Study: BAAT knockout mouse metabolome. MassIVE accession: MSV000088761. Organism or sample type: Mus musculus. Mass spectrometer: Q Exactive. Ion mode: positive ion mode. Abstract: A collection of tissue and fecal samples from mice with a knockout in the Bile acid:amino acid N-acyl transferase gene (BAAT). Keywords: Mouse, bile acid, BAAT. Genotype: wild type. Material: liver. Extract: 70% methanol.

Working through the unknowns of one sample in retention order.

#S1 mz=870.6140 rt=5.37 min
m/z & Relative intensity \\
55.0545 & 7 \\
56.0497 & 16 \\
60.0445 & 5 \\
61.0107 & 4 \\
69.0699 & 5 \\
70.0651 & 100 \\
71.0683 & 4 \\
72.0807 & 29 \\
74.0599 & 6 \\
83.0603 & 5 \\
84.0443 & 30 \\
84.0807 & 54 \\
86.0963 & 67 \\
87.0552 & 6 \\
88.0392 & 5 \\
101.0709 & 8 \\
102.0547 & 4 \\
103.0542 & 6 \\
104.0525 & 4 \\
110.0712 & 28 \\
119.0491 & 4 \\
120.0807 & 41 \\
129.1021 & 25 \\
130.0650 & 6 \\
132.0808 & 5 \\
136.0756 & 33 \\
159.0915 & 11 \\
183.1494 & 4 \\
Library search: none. Formula: undetermined. Low-mass fragments fit 159.0915 C10H11N2+, 136.0756 C8H10NO+, 132.0808 C9H10N+, 130.0650 C9H8N+, 110.0712 C5H8N3+, 103.0542 C8H7+, 101.0709 C4H9N2O+, 87.0552 C3H7N2O+, 86.0963 C5H12N+, 84.0807 C5H10N+, 84.0443 C4H6NO+, 74.0599 C3H8NO+, 72.0807 C4H10N+, 70.0651 C4H8N+, 69.0699 C5H9+, 56.0497 C3H6N+, 55.0545 C4H7+.

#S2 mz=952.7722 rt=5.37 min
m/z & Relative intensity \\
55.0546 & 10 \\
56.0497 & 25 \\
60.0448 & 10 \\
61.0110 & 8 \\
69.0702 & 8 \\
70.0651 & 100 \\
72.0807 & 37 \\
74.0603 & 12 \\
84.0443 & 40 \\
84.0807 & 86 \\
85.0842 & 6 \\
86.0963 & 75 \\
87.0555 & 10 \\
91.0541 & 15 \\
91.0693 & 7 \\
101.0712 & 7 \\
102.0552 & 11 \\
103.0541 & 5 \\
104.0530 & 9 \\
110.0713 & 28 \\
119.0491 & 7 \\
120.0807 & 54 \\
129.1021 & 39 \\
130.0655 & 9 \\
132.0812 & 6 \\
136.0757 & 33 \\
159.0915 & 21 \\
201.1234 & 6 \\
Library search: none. Formula: undetermined. Low-mass fragments fit 159.0915 C10H11N2+, 136.0757 C8H10NO+, 132.0812 C9H10N+, 130.0655 C9H8N+, 110.0713 C5H8N3+, 103.0541 C8H7+, 102.0552 C4H8NO2+, 101.0712 C4H9N2O+, 91.0541 C7H7+, 87.0555 C3H7N2O+, 86.0963 C5H12N+, 84.0807 C5H10N+, 84.0443 C4H6NO+, 74.0603 C3H8NO+, 72.0807 C4H10N+, 70.0651 C4H8N+, 69.0702 C5H9+, 60.0448 C2H6NO+, 56.0497 C3H6N+, 55.0546 C4H7+.

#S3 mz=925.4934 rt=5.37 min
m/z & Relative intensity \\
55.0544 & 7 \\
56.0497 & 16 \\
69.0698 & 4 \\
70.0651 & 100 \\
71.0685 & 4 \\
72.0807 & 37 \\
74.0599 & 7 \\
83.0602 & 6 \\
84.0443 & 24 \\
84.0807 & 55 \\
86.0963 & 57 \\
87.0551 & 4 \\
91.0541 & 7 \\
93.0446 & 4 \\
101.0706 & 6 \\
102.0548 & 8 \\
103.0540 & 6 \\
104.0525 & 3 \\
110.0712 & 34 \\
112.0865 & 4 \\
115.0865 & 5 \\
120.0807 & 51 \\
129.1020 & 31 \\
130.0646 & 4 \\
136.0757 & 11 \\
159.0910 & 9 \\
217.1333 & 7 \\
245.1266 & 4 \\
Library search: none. Formula: undetermined. Low-mass fragments fit 159.0910 C10H11N2+, 136.0757 C8H10NO+, 110.0712 C5H8N3+, 103.0540 C8H7+, 102.0548 C4H8NO2+, 101.0706 C4H9N2O+, 91.0541 C7H7+, 86.0963 C5H12N+, 84.0807 C5H10N+, 84.0443 C4H6NO+, 83.0602 C4H7N2+, 74.0599 C3H8NO+, 72.0807 C4H10N+, 70.0651 C4H8N+, 56.0497 C3H6N+, 55.0544 C4H7+.

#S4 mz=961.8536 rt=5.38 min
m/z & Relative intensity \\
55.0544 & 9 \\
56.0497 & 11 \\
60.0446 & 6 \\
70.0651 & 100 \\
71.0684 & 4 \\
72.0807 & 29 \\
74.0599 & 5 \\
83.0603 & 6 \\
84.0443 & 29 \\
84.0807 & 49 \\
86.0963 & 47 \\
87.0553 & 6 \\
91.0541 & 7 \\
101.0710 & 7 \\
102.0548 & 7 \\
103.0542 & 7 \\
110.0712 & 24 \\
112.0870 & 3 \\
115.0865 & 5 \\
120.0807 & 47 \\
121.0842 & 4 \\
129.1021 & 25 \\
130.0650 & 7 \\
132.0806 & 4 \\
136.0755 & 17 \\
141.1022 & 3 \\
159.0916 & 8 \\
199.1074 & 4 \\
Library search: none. Formula: undetermined. Low-mass fragments fit 159.0916 C10H11N2+, 136.0755 C8H10NO+, 130.0650 C9H8N+, 110.0712 C5H8N3+, 103.0542 C8H7+, 102.0548 C4H8NO2+, 101.0710 C4H9N2O+, 91.0541 C7H7+, 87.0553 C3H7N2O+, 86.0963 C5H12N+, 84.0807 C5H10N+, 84.0443 C4H6NO+, 83.0603 C4H7N2+, 74.0599 C3H8NO+, 72.0807 C4H10N+, 70.0651 C4H8N+, 60.0446 C2H6NO+, 56.0497 C3H6N+, 55.0544 C4H7+.

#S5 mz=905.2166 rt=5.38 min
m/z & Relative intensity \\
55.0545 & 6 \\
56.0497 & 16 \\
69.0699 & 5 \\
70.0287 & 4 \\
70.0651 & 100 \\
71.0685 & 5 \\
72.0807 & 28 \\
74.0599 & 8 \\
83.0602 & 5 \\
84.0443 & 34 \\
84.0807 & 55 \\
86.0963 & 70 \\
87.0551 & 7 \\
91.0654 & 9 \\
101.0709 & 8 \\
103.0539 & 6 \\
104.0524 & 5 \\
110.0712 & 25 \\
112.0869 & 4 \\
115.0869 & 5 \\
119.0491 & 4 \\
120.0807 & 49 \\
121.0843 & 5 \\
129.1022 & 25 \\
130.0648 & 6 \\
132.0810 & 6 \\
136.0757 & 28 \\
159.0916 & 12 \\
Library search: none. Formula: undetermined. Low-mass fragments fit 159.0916 C10H11N2+, 136.0757 C8H10NO+, 132.0810 C9H10N+, 130.0648 C9H8N+, 110.0712 C5H8N3+, 103.0539 C8H7+, 101.0709 C4H9N2O+, 87.0551 C3H7N2O+, 86.0963 C5H12N+, 84.0807 C5H10N+, 84.0443 C4H6NO+, 74.0599 C3H8NO+, 72.0807 C4H10N+, 70.0651 C4H8N+, 69.0699 C5H9+, 56.0497 C3H6N+, 55.0545 C4H7+.

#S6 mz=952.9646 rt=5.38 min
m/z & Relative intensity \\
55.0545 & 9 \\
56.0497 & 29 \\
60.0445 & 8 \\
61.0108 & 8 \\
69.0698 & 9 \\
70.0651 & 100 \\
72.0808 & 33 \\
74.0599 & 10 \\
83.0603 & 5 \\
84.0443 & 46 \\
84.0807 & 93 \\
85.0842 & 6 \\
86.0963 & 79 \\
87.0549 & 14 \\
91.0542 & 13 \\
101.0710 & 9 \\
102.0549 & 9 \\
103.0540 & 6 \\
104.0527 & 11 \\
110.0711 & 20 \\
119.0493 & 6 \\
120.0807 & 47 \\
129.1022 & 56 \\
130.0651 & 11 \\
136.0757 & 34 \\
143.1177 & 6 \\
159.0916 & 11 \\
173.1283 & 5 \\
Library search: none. Formula: undetermined. Low-mass fragments fit 159.0916 C10H11N2+, 143.1177 C7H15N2O+, 136.0757 C8H10NO+, 130.0651 C9H8N+, 110.0711 C5H8N3+, 103.0540 C8H7+, 102.0549 C4H8NO2+, 101.0710 C4H9N2O+, 91.0542 C7H7+, 87.0549 C3H7N2O+, 86.0963 C5H12N+, 84.0807 C5H10N+, 84.0443 C4H6NO+, 83.0603 C4H7N2+, 74.0599 C3H8NO+, 72.0808 C4H10N+, 70.0651 C4H8N+, 69.0698 C5H9+, 60.0445 C2H6NO+, 56.0497 C3H6N+, 55.0545 C4H7+.

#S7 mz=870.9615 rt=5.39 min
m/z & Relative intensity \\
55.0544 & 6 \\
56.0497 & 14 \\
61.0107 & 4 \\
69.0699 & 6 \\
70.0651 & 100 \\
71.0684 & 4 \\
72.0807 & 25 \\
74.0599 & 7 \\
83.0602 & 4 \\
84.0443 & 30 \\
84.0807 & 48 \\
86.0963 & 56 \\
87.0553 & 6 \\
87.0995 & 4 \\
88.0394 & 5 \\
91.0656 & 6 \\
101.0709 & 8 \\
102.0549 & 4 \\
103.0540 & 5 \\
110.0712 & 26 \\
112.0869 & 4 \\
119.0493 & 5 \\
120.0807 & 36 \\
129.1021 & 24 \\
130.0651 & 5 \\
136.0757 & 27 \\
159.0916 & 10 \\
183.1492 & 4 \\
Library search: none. Formula: undetermined. Low-mass fragments fit 159.0916 C10H11N2+, 136.0757 C8H10NO+, 110.0712 C5H8N3+, 103.0540 C8H7+, 101.0709 C4H9N2O+, 87.0553 C3H7N2O+, 86.0963 C5H12N+, 84.0807 C5H10N+, 84.0443 C4H6NO+, 74.0599 C3H8NO+, 72.0807 C4H10N+, 70.0651 C4H8N+, 69.0699 C5H9+, 56.0497 C3H6N+, 55.0544 C4H7+.

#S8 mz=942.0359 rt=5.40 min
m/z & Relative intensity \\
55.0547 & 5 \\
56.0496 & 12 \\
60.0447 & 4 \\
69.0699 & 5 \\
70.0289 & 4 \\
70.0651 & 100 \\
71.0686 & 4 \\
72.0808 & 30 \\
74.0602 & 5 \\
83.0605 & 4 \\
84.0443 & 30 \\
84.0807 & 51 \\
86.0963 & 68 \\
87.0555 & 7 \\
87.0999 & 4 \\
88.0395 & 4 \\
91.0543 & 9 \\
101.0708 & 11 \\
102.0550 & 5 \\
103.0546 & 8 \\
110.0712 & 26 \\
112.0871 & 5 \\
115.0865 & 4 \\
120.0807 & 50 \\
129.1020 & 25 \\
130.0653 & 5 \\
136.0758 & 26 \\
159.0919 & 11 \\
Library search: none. Formula: undetermined. Low-mass fragments fit 159.0919 C10H11N2+, 136.0758 C8H10NO+, 130.0653 C9H8N+, 110.0712 C5H8N3+, 103.0546 C8H7+, 102.0550 C4H8NO2+, 101.0708 C4H9N2O+, 91.0543 C7H7+, 87.0555 C3H7N2O+, 86.0963 C5H12N+, 84.0807 C5H10N+, 84.0443 C4H6NO+, 74.0602 C3H8NO+, 72.0808 C4H10N+, 70.0651 C4H8N+, 69.0699 C5H9+, 56.0496 C3H6N+.
